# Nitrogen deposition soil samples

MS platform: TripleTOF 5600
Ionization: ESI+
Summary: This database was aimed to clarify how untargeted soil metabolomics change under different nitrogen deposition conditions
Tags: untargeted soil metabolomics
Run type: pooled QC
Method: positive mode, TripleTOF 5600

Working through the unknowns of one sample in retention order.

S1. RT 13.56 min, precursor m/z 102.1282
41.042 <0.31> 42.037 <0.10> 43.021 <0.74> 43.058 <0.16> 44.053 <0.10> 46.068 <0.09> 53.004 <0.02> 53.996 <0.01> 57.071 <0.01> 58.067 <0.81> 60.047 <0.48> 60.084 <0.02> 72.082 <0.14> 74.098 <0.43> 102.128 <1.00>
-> Tentative composition C6H16N+. The call may need more than this one scan. Much of the strong signal is not assigned to this ion.

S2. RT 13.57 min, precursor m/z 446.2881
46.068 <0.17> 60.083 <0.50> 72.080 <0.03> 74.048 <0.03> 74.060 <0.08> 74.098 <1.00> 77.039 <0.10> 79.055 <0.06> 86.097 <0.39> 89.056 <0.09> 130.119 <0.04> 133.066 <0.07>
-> Low-mass fragments fit 86.097 C5H12N+, 79.055 C6H7+, 77.039 C6H5+, 74.060 C3H8NO+.

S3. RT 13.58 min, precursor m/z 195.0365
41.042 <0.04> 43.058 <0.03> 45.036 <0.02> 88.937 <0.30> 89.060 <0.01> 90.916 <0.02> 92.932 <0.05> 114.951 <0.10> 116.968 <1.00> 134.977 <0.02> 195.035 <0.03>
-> Likely inorganic or metal-containing ion. Estimated probability 0.80.

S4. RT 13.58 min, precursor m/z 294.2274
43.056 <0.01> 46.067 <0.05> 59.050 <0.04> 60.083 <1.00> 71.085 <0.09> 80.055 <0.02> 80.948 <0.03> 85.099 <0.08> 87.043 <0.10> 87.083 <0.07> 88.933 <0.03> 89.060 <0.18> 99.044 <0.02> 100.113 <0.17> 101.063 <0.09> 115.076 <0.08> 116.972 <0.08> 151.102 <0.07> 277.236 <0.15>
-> Tentative composition C14H32NO5+. The call may need more than this one scan. Much of the strong signal is not assigned to this ion.

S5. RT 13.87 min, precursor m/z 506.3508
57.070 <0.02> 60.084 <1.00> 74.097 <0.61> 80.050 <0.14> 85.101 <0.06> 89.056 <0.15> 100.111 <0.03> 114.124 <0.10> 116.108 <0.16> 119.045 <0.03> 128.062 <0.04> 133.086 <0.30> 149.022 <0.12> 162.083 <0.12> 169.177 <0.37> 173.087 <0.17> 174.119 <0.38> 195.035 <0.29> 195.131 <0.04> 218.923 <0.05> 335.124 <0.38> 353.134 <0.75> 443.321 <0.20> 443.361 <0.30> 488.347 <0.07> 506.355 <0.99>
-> Low-mass fragments fit 133.086 C6H13O3+, 116.108 C6H14NO+, 85.101 C6H13+, 80.050 C5H6N+, 74.097 C4H12N+.

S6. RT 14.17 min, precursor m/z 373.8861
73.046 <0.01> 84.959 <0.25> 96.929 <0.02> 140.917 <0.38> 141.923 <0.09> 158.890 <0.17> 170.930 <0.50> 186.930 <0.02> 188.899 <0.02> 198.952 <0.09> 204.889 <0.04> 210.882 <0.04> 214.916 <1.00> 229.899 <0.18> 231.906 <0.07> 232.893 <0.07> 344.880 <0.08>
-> Likely inorganic or metal-containing ion. Estimated probability 0.80.

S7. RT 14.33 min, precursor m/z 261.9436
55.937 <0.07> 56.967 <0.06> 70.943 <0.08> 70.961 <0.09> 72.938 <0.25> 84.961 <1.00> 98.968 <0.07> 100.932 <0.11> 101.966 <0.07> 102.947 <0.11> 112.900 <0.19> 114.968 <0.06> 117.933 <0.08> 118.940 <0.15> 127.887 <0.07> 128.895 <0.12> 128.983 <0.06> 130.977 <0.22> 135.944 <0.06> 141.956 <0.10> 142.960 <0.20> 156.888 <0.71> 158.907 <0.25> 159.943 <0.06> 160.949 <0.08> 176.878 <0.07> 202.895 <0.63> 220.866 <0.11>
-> Likely inorganic or metal-containing ion. Estimated probability 0.80.

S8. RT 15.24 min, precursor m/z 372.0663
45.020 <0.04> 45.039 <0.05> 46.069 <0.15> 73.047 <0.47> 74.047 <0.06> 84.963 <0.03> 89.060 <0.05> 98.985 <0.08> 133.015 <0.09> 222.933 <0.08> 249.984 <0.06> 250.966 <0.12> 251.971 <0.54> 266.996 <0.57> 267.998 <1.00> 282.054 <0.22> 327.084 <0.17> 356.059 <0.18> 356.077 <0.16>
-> Low-mass fragments fit 89.060 C4H9O2+. Formula candidates: C15H19NO6PS+ (score 0.18, explains 62%).

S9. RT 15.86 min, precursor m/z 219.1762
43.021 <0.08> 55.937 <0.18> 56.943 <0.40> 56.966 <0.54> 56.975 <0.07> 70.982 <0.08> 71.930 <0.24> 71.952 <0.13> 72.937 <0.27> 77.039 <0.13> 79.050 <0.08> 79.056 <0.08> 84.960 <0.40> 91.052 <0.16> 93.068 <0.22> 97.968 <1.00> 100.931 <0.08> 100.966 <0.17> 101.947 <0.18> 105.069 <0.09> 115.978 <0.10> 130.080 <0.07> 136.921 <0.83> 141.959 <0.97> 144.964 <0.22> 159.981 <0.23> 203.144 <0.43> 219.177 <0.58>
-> Low-mass fragments fit 77.039 C6H5+.
